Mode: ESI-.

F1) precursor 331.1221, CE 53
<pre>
m/z 96.961 intensiteit 999 <HO4S->
m/z 79.958 intensiteit 674
m/z 91.993 intensiteit 409
m/z 91.989 intensiteit 261
m/z 62.068 intensiteit 158
</pre>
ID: Likely formula C15H24O6S ([M-H]-, ion C15H23O6S-). This scan alone may not settle the call. It comes off at 0.8 min.

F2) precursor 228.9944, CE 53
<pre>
m/z 68.996 intensiteit 999 <CF3->
m/z 69.999 intensiteit 374
m/z 112.987 intensiteit 150
m/z 113.990 intensiteit 141
m/z 183.993 intensiteit 50
m/z 73.979 intensiteit 37
m/z 182.988 intensiteit 36
m/z 77.017 intensiteit 35
</pre>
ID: Composition C4H3F6O4-; not identified further. This scan alone may not settle the call. It comes off at 0.5 min.

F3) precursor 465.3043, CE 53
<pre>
m/z 96.961 intensiteit 999 <HO4S->
m/z 79.958 intensiteit 179
m/z 465.305 intensiteit 113 <C27H45O4S- (precursor)>
</pre>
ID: Likely cholesterol sulfate, CC(C)CCCC(C)C1CCC2C3CC=C4CC(OS(=O)(=O)O)CCC4(C)C3CCC12C or a close isomer (C27H46O4S, [M-H]-). Likely class: Steroids and steroid derivatives. It comes off at 0.8 min.
Ranked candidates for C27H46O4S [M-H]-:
cholesterol sulfate, CC(C)CCCC(C)C1CCC2C3CC=C4CC(OS(=O)(=O)O)CCC4(C)C3CCC12C 41%
5a-cholest-7-en-3b-ol sulfate, CC(C)CCCC(C)C1CCC2C3=CCC4CC(OS(=O)(=O)O)CCC4(C)C3CCC21C 16%
other 43%

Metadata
Organism: Mus musculus
Acquired on: Thermo Q Exactive Orbitrap
Preparation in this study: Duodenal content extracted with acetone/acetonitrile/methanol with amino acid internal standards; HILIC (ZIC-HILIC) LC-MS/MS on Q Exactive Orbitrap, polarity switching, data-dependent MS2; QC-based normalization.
Dose: 3 µg per mouse
Treatment: intracerebroventricular leptin
Material: duodenum intestinal content
Time: 4 h after injection
Run details: sample source: Intestinal content
Study: Rapid modulation of gut microbiota composition by hypothalamic circuits in mice
Repository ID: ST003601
